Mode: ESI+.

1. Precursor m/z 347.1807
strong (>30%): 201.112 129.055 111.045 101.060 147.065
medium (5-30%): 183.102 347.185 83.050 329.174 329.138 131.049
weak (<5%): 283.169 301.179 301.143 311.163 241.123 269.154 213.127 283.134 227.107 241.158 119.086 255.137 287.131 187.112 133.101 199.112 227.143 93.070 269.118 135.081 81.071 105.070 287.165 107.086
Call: By mass alone: 101.060 C5H9O2+, 83.050 C5H7O+. Formula: undetermined. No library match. tR 244 s.

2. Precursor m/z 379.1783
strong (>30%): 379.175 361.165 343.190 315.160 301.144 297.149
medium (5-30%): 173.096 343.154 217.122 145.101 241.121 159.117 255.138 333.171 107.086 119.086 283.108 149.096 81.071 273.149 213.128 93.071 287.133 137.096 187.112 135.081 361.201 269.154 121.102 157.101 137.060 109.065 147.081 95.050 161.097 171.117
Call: Likely formula C20H26O7 ([M+H]+, ion C20H27O7+). tR 244 s.
Peak formulas, by exact mass: 379.175 precursor | 361.165 C20H25O6+ (loss of H2O) | 343.154 C20H23O5+ (loss of 2 H2O) | 333.171 C19H25O5+ (loss of CH2O2) | 315.160 C19H23O4+ (loss of CH2O2 + H2O) | 301.144 C18H21O4+ (loss of C2H6O3) | 297.149 C19H21O3+ (loss of CH6O4) | 273.149 C17H21O3+ (loss of C3H6O4) | 269.154 C18H21O2+ (loss of C2H6O5) | 255.138 C17H19O2+ (loss of C3H8O5) | 213.128 C15H17O+ (loss of C5H10O6) | 187.112 C13H15O+ (loss of C7H12O6) | 173.096 C12H13O+ | 171.117 C13H15+ | 161.097 C11H13O+ | 159.117 C12H15+ | 157.101 C12H13+ | 149.096 C10H13O+ | 147.081 C10H11O+ | 145.101 C11H13+ | 137.096 C9H13O+ | 137.060 C8H9O2+ | 135.081 C9H11O+ | 121.102 C9H13+ | 119.086 C9H11+ | 109.065 C7H9O+ | 107.086 C8H11+ | 95.050 C6H7O+ | 93.071 C7H9+ | 81.071 C6H9+

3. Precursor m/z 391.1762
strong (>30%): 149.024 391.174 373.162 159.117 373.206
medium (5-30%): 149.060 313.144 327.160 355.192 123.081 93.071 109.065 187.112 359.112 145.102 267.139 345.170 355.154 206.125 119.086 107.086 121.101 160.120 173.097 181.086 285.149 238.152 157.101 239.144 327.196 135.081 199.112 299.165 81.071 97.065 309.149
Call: Likely formula C21H26O7 ([M+H]+, ion C21H27O7+). tR 245 s.
Peak formulas, by exact mass: 391.174 precursor | 355.154 C21H23O5+ (loss of 2 H2O) | 345.170 C20H25O5+ (loss of CH2O2) | 327.160 C20H23O4+ (loss of CH2O2 + H2O) | 313.144 C19H21O4+ (loss of C2H6O3) | 309.149 C20H21O3+ (loss of CH6O4) | 299.165 C19H23O3+ (loss of C2H4O4) | 285.149 C18H21O3+ (loss of C3H6O4) | 267.139 C18H19O2+ (loss of C3H8O5) | 239.144 C17H19O+ (loss of C4H8O6) | 199.112 C14H15O+ (loss of C7H12O6) | 187.112 C13H15O+ | 181.086 C10H13O3+ | 173.097 C12H13O+ | 159.117 C12H15+ | 157.101 C12H13+ | 149.060 C9H9O2+ | 149.024 C8H5O3+ | 145.102 C11H13+ | 135.081 C9H11O+ | 123.081 C8H11O+ | 121.101 C9H13+ | 119.086 C9H11+ | 109.065 C7H9O+ | 107.086 C8H11+ | 97.065 C6H9O+ | 93.071 C7H9+ | 81.071 C6H9+

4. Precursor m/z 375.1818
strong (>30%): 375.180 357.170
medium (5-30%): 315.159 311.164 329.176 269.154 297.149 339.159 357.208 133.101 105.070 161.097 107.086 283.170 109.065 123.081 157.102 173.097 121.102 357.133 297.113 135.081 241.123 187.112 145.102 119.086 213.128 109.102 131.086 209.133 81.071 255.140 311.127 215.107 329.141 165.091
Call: Likely formula C21H26O6 ([M+H]+, ion C21H27O6+). tR 245 s.
Peak formulas, by exact mass: 375.180 precursor | 357.170 C21H25O5+ (loss of H2O) | 339.159 C21H23O4+ (loss of 2 H2O) | 329.176 C20H25O4+ (loss of CH2O2) | 329.141 C19H21O5+ (loss of C2H6O) | 315.159 C19H23O4+ (loss of C2H4O2) | 311.164 C20H23O3+ (loss of CH2O2 + H2O) | 297.149 C19H21O3+ (loss of C2H6O3) | 297.113 C18H17O4+ (loss of C3H10O2) | 283.170 C19H23O2+ (loss of C2H4O4) | 269.154 C18H21O2+ (loss of C3H6O4) | 255.140 C17H19O2+ (loss of C4H8O4) | 241.123 C16H17O2+ (loss of C5H10O4) | 215.107 C14H15O2+ (loss of C7H12O4) | 213.128 C15H17O+ (loss of C6H10O5) | 209.133 C16H17+ (loss of C5H10O6) | 187.112 C13H15O+ (loss of C8H12O5) | 173.097 C12H13O+ | 165.091 C10H13O2+ | 161.097 C11H13O+ | 157.102 C12H13+ | 145.102 C11H13+ | 135.081 C9H11O+ | 133.101 C10H13+ | 131.086 C10H11+ | 123.081 C8H11O+ | 121.102 C9H13+ | 119.086 C9H11+ | 109.102 C8H13+ | 109.065 C7H9O+ | 107.086 C8H11+ | 105.070 C8H9+ | 81.071 C6H9+

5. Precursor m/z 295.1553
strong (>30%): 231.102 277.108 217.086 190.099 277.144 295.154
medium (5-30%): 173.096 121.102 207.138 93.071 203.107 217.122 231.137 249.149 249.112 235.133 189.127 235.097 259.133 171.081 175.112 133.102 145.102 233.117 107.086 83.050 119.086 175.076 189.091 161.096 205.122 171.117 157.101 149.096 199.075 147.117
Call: Likely formula C16H22O5 ([M+H]+, ion C16H23O5+). tR 249 s.
Peak formulas, by exact mass: 295.154 precursor | 277.144 C16H21O4+ (loss of H2O) | 259.133 C16H19O3+ (loss of 2 H2O) | 249.149 C15H21O3+ (loss of CH2O2) | 249.112 C14H17O4+ (loss of C2H6O) | 235.133 C14H19O3+ (loss of C2H4O2) | 235.097 C13H15O4+ (loss of C3H8O) | 233.117 C14H17O3+ (loss of C2H6O2) | 231.102 C14H15O3+ (loss of C2H8O2) | 217.086 C13H13O3+ (loss of C3H10O2) | 207.138 C13H19O2+ (loss of C3H4O3) | 205.122 C13H17O2+ (loss of C3H6O3) | 203.107 C13H15O2+ (loss of C3H8O3) | 199.075 C13H11O2+ (loss of C3H12O3) | 190.099 C12H14O2+• | 189.127 C13H17O+ (loss of C3H6O4) | 189.091 C12H13O2+ (loss of C4H10O3) | 175.112 C12H15O+ (loss of C4H8O4) | 175.076 C11H11O2+ (loss of C5H12O3) | 173.096 C12H13O+ (loss of C4H10O4) | 171.117 C13H15+ (loss of C3H8O5) | 161.096 C11H13O+ (loss of C5H10O4) | 157.101 C12H13+ (loss of C4H10O5) | 149.096 C10H13O+ (loss of C6H10O4) | 147.117 C11H15+ (loss of C5H8O5) | 145.102 C11H13+ (loss of C5H10O5) | 133.102 C10H13+ (loss of C6H10O5) | 121.102 C9H13+ (loss of C7H10O5) | 119.086 C9H11+ (loss of C7H12O5) | 107.086 C8H11+ (loss of C8H12O5) | 93.071 C7H9+ | 83.050 C5H7O+

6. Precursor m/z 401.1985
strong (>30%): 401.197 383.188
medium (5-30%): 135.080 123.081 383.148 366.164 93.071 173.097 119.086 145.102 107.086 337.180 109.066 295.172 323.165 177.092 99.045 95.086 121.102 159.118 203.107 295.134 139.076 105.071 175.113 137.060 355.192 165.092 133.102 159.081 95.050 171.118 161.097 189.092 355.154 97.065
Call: Tentative composition C19H30NO8+. What was isolated is the M+1 isotope of that ion. tR 250 s.

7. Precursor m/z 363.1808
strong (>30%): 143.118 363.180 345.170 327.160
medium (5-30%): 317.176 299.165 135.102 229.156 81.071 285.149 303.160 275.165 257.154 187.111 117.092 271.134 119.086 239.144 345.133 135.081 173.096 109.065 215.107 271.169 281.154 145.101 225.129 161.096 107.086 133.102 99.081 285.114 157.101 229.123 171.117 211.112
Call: Likely formula C20H26O6 ([M+H]+, ion C20H27O6+). tR 251 s.
Peak formulas, by exact mass: 363.180 precursor | 345.170 C20H25O5+ (loss of H2O) | 327.160 C20H23O4+ (loss of 2 H2O) | 317.176 C19H25O4+ (loss of CH2O2) | 303.160 C18H23O4+ (loss of C2H4O2) | 299.165 C19H23O3+ (loss of CH2O2 + H2O) | 285.149 C18H21O3+ (loss of C2H6O3) | 285.114 C17H17O4+ (loss of C3H10O2) | 281.154 C19H21O2+ (loss of CH6O4) | 275.165 C17H23O3+ (loss of C3H4O3) | 271.169 C18H23O2+ (loss of C2H4O4) | 271.134 C17H19O3+ (loss of C3H8O3) | 257.154 C17H21O2+ (loss of C3H6O4) | 239.144 C17H19O+ (loss of C3H8O5) | 229.123 C15H17O2+ (loss of C5H10O4) | 225.129 C16H17O+ (loss of C4H10O5) | 215.107 C14H15O2+ (loss of C6H12O4) | 211.112 C15H15O+ (loss of C5H12O5) | 173.096 C12H13O+ (loss of C8H14O5) | 171.117 C13H15+ (loss of C7H12O6) | 161.096 C11H13O+ | 157.101 C12H13+ | 145.101 C11H13+ | 135.102 C6H15O3+ | 135.081 C9H11O+ | 133.102 C10H13+ | 119.086 C9H11+ | 117.092 C6H13O2+ | 109.065 C7H9O+ | 107.086 C8H11+ | 99.081 C6H11O+ | 81.071 C6H9+

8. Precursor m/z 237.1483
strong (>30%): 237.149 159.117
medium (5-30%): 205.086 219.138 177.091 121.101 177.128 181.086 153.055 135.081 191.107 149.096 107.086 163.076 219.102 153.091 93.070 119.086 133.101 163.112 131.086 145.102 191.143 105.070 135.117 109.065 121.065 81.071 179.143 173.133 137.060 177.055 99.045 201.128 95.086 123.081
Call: Likely formula C14H20O3 ([M+H]+, ion C14H21O3+). tR 252 s.
Peak formulas, by exact mass: 237.149 precursor | 219.138 C14H19O2+ (loss of H2O) | 201.128 C14H17O+ (loss of 2 H2O) | 191.143 C13H19O+ (loss of CH2O2) | 191.107 C12H15O2+ (loss of C2H6O) | 181.086 C10H13O3+ (loss of C4H8) | 179.143 C12H19O+ (loss of C2H2O2) | 177.128 C12H17O+ (loss of C2H4O2) | 177.091 C11H13O2+ (loss of C3H8O) | 173.133 C13H17+ (loss of CH2O2 + H2O) | 163.112 C11H15O+ (loss of C3H6O2) | 163.076 C10H11O2+ (loss of C4H10O) | 159.117 C12H15+ (loss of C2H6O3) | 153.091 C9H13O2+ (loss of C5H8O) | 153.055 C8H9O3+ (loss of C6H12) | 149.096 C10H13O+ (loss of C4H8O2) | 145.102 C11H13+ (loss of C3H8O3) | 137.060 C8H9O2+ (loss of C6H12O) | 135.117 C10H15+ (loss of C4H6O3) | 135.081 C9H11O+ (loss of C5H10O2) | 133.101 C10H13+ (loss of C4H8O3) | 131.086 C10H11+ (loss of C4H10O3) | 123.081 C8H11O+ (loss of C6H10O2) | 121.101 C9H13+ (loss of C5H8O3) | 121.065 C8H9O+ (loss of C6H12O2) | 119.086 C9H11+ (loss of C5H10O3) | 109.065 C7H9O+ (loss of C7H12O2) | 107.086 C8H11+ (loss of C6H10O3) | 105.070 C8H9+ (loss of C6H12O3) | 99.045 C5H7O2+ (loss of C9H14O) | 95.086 C7H11+ (loss of C7H10O3) | 93.070 C7H9+ (loss of C7H12O3) | 81.071 C6H9+ (loss of C8H12O3)

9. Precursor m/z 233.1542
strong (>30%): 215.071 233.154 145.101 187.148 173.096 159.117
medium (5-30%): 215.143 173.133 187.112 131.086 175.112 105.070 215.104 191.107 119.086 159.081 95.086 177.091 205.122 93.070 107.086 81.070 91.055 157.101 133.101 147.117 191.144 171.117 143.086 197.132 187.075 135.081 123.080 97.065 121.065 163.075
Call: The ion is C15H21O2+. tR 253 s.
Peak formulas, by exact mass: 233.154 precursor | 215.143 C15H19O+ (loss of H2O) | 205.122 C13H17O2+ (loss of C2H4) | 197.132 C15H17+ (loss of 2 H2O) | 191.144 C13H19O+ (loss of C2H2O) | 191.107 C12H15O2+ (loss of C3H6) | 187.148 C14H19+ (loss of CH2O2) | 187.112 C13H15O+ (loss of C2H6O) | 177.091 C11H13O2+ (loss of C4H8) | 175.112 C12H15O+ (loss of C3H6O) | 173.133 C13H17+ (loss of C2H4O2) | 173.096 C12H13O+ (loss of C3H8O) | 171.117 C13H15+ (loss of C2H6O2) | 163.075 C10H11O2+ (loss of C5H10) | 159.117 C12H15+ (loss of C3H6O2) | 159.081 C11H11O+ (loss of C4H10O) | 157.101 C12H13+ (loss of C3H8O2) | 147.117 C11H15+ (loss of C4H6O2) | 145.101 C11H13+ (loss of C4H8O2) | 143.086 C11H11+ (loss of C4H10O2) | 135.081 C9H11O+ (loss of C6H10O) | 133.101 C10H13+ (loss of C5H8O2) | 131.086 C10H11+ (loss of C5H10O2) | 123.080 C8H11O+ (loss of C7H10O) | 121.065 C8H9O+ (loss of C7H12O) | 119.086 C9H11+ (loss of C6H10O2) | 107.086 C8H11+ (loss of C7H10O2) | 105.070 C8H9+ (loss of C7H12O2) | 97.065 C6H9O+ (loss of C9H12O) | 95.086 C7H11+ (loss of C8H10O2) | 93.070 C7H9+ (loss of C8H12O2) | 91.055 C7H7+ (loss of C8H14O2) | 81.070 C6H9+ (loss of C9H12O2)

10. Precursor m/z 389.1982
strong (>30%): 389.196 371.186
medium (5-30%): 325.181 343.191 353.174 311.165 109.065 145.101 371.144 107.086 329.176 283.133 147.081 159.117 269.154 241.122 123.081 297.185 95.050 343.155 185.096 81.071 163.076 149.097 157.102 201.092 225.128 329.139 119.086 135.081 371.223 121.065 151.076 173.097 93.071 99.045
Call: Tentative composition C22H29O6+. tR 253 s.
Peak formulas, by exact mass: 389.196 precursor | 371.186 C22H27O5+ (loss of H2O) | 353.174 C22H25O4+ (loss of 2 H2O) | 343.191 C21H27O4+ (loss of CH2O2) | 343.155 C20H23O5+ (loss of C2H6O) | 329.176 C20H25O4+ (loss of C2H4O2) | 329.139 C19H21O5+ (loss of C3H8O) | 325.181 C21H25O3+ (loss of CH2O2 + H2O) | 311.165 C20H23O3+ (loss of C2H6O3) | 297.185 C20H25O2+ (loss of C2H4O4) | 283.133 C18H19O3+ (loss of C4H10O3) | 269.154 C18H21O2+ (loss of C4H8O4) | 241.122 C16H17O2+ (loss of C6H12O4) | 225.128 C16H17O+ (loss of C6H12O5) | 201.092 C13H13O2+ (loss of C9H16O4) | 185.096 C13H13O+ | 173.097 C12H13O+ | 163.076 C10H11O2+ | 159.117 C12H15+ | 157.102 C12H13+ | 151.076 C9H11O2+ | 149.097 C10H13O+ | 147.081 C10H11O+ | 145.101 C11H13+ | 135.081 C9H11O+ | 123.081 C8H11O+ | 121.065 C8H9O+ | 119.086 C9H11+ | 109.065 C7H9O+ | 107.086 C8H11+ | 99.045 C5H7O2+ | 95.050 C6H7O+ | 93.071 C7H9+ | 81.071 C6H9+

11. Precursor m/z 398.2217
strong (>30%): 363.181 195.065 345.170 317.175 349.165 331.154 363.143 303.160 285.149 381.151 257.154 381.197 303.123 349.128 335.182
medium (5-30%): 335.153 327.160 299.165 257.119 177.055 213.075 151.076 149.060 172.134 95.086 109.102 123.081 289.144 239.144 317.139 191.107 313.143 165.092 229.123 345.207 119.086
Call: Mass differences fit NH3 to 381.197. By mass alone: 119.086 C9H11+, 109.102 C8H13+, 95.086 C7H11+. Formula: undetermined. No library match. tR 256 s.

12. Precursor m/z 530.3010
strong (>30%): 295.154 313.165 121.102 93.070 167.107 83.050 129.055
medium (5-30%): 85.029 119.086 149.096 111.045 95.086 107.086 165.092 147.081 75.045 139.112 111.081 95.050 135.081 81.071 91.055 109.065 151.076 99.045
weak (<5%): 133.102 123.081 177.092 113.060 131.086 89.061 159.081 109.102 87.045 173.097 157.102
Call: By mass alone: 139.112 C9H15O+, 135.081 C9H11O+, 121.102 C9H13+, 119.086 C9H11+, 111.081 C7H11O+, 109.065 C7H9O+, 107.086 C8H11+, 99.045 C5H7O2+, 95.086 C7H11+, 95.050 C6H7O+, 93.070 C7H9+, 91.055 C7H7+, 85.029 C4H5O2+, 83.050 C5H7O+, 81.071 C6H9+, 75.045 C3H7O2+. Formula: undetermined. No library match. tR 259 s.

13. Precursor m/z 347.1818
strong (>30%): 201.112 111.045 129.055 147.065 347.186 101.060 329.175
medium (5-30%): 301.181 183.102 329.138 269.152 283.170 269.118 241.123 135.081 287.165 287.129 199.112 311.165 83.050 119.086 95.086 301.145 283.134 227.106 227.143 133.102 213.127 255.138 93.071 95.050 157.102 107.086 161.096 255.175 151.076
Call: Tentative composition C18H28NaO5+. This spectrum alone may not be enough to confirm it. tR 261 s.
Peak formulas, by exact mass: 347.186 precursor | 329.175 C18H26NaO4+ (loss of H2O) | 287.165 C18H23O3+ (loss of H5NaO2) | 269.152 C16H22NaO2+ (loss of C2H6O3) | 255.175 C18H23O+ (loss of H5NaO4) | 241.123 C16H17O2+ (loss of C2H11NaO3) | 213.127 C15H17O+ (loss of C3H11NaO4) | 201.112 C10H17O4+ (loss of C8H11NaO) | 183.102 C10H15O3+ (loss of C8H13NaO2) | 161.096 C11H13O+ (loss of C7H15NaO4) | 157.102 C12H13+ (loss of C6H15NaO5) | 151.076 C9H11O2+ (loss of C9H17NaO3) | 147.065 C6H11O4+ | 135.081 C9H11O+ | 133.102 C10H13+ | 129.055 C6H9O3+ | 119.086 C9H11+ | 111.045 C6H7O2+ | 107.086 C8H11+ | 101.060 C5H9O2+ | 95.086 C7H11+ | 95.050 C6H7O+ | 93.071 C7H9+ | 83.050 C5H7O+

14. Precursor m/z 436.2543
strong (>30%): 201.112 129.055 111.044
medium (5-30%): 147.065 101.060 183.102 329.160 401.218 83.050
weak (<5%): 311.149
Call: Likely (AA-BD)2 linear, O=C(O)CCCCC(=O)OCCCCOC(=O)CCCCC(=O)OCCCCO (C20H34O9, [M+NH4]+). Likely class: Hydroxy acids and derivatives. tR 261 s.
Peak formulas, by exact mass: 401.218 C20H33O8+ (loss of H2O + NH3) | 201.112 C10H17O4+ | 183.102 C10H15O3+ | 147.065 C6H11O4+ | 129.055 C6H9O3+ | 111.044 C6H7O2+ | 101.060 C5H9O2+ | 83.050 C5H7O+
Candidates for C20H34O9 [M+NH4]+, with the chance of each: (AA-BD)2 linear, O=C(O)CCCCC(=O)OCCCCOC(=O)CCCCC(=O)OCCCCO (82%) | something else (18%)

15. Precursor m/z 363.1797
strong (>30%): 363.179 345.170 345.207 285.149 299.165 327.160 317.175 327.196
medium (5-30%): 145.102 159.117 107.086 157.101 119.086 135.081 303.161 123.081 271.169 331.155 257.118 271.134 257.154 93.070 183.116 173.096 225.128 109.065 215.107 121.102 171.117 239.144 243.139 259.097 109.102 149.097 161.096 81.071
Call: Likely formula C20H26O6 ([M+H]+, ion C20H27O6+). tR 262 s.
Peak formulas, by exact mass: 363.179 precursor | 345.170 C20H25O5+ (loss of H2O) | 331.155 C19H23O5+ (loss of CH4O) | 327.160 C20H23O4+ (loss of 2 H2O) | 317.175 C19H25O4+ (loss of CH2O2) | 303.161 C18H23O4+ (loss of C2H4O2) | 299.165 C19H23O3+ (loss of CH2O2 + H2O) | 285.149 C18H21O3+ (loss of C2H6O3) | 271.169 C18H23O2+ (loss of C2H4O4) | 271.134 C17H19O3+ (loss of C3H8O3) | 259.097 C15H15O4+ (loss of C5H12O2) | 257.154 C17H21O2+ (loss of C3H6O4) | 257.118 C16H17O3+ (loss of C4H10O3) | 243.139 C16H19O2+ (loss of C4H8O4) | 239.144 C17H19O+ (loss of C3H8O5) | 225.128 C16H17O+ (loss of C4H10O5) | 215.107 C14H15O2+ (loss of C6H12O4) | 183.116 C14H15+ (loss of C6H12O6) | 173.096 C12H13O+ (loss of C8H14O5) | 171.117 C13H15+ (loss of C7H12O6) | 161.096 C11H13O+ | 159.117 C12H15+ | 157.101 C12H13+ | 149.097 C10H13O+ | 145.102 C11H13+ | 135.081 C9H11O+ | 123.081 C8H11O+ | 121.102 C9H13+ | 119.086 C9H11+ | 109.102 C8H13+ | 109.065 C7H9O+ | 107.086 C8H11+ | 93.070 C7H9+ | 81.071 C6H9+

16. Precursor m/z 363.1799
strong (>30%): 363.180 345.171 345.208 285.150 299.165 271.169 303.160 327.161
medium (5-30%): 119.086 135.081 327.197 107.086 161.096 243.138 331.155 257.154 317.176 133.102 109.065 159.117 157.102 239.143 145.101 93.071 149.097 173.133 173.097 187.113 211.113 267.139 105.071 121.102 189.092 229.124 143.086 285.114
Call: Likely formula C20H26O6 ([M+H]+, ion C20H27O6+). tR 268 s.
Peak formulas, by exact mass: 363.180 precursor | 345.171 C20H25O5+ (loss of H2O) | 331.155 C19H23O5+ (loss of CH4O) | 327.161 C20H23O4+ (loss of 2 H2O) | 317.176 C19H25O4+ (loss of CH2O2) | 303.160 C18H23O4+ (loss of C2H4O2) | 299.165 C19H23O3+ (loss of CH2O2 + H2O) | 285.150 C18H21O3+ (loss of C2H6O3) | 285.114 C17H17O4+ (loss of C3H10O2) | 271.169 C18H23O2+ (loss of C2H4O4) | 267.139 C18H19O2+ (loss of C2H8O4) | 257.154 C17H21O2+ (loss of C3H6O4) | 243.138 C16H19O2+ (loss of C4H8O4) | 239.143 C17H19O+ (loss of C3H8O5) | 229.124 C15H17O2+ (loss of C5H10O4) | 211.113 C15H15O+ (loss of C5H12O5) | 189.092 C12H13O2+ (loss of C8H14O4) | 187.113 C13H15O+ (loss of C7H12O5) | 173.133 C13H17+ (loss of C7H10O6) | 173.097 C12H13O+ (loss of C8H14O5) | 161.096 C11H13O+ | 159.117 C12H15+ | 157.102 C12H13+ | 149.097 C10H13O+ | 145.101 C11H13+ | 143.086 C11H11+ | 135.081 C9H11O+ | 133.102 C10H13+ | 121.102 C9H13+ | 119.086 C9H11+ | 109.065 C7H9O+ | 107.086 C8H11+ | 105.071 C8H9+ | 93.071 C7H9+

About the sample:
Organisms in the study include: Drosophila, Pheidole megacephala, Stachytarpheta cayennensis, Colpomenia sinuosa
Mass spectrometer: Q Exactive
Extract: methanol (100%)
Method: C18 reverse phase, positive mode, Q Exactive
Material: seawater dissolved organic matter
Latitude and longitude as deposited: 21.62 N, 158.02 W
Project: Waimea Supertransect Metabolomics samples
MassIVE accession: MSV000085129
